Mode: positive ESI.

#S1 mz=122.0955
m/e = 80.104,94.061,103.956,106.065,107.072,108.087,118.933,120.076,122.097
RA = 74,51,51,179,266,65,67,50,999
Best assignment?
Likely formula C8H11N ([M+H]+, ion C8H12N+). A better scan would help confirm this. It comes off at 604 s.
Chance of each structure for C8H11N [M+H]+: 0.23 2,4,6-Trimethylpyridine, Cc1cc(C)nc(C)c1; 0.03 5-Ethyl-2-methylpyridine, CCc1ccc(C)nc1; 0.03 2,3,6-trimethylpyridine, Cc1ccc(C)c(C)n1; 0.71 something else
Fragment ions: 122.097 precursor; 106.065 C7H8N+

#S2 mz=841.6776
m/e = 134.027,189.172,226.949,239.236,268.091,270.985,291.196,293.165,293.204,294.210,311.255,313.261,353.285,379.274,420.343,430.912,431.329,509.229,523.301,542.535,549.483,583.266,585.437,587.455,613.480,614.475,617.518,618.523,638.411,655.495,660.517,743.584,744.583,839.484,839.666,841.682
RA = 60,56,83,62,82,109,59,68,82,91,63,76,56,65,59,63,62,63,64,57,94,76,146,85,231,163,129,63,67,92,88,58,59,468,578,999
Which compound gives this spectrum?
Best ion formula, uncertain: C44H93N2O12+. This ion alone may not settle the call. It comes off at 712 s.

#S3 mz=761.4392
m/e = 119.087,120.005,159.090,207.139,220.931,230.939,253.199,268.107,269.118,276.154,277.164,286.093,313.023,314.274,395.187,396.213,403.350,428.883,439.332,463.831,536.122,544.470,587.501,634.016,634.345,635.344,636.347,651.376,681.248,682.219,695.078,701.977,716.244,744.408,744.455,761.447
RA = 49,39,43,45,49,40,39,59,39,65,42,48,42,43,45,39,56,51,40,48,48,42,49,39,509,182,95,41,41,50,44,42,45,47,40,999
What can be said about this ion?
Best ion formula, uncertain: C41H62N4NaO8+. This ion alone may not settle the call. It comes off at 436 s.
Fragment ions: 761.447 precursor; 269.118 C17H17O3+; 253.199 C11H26N4NaO+; 207.139 C13H19O2+; 159.090 C8H12N2Na+; 119.087 C9H11+

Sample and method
Species: Cyanobacteria
Instrument: maXis
Preparation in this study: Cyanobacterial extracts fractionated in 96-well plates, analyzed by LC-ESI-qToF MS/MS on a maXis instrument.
Method: LC-ESI-qToF MS/MS, maXis
Title: Cyanobacteria
Repository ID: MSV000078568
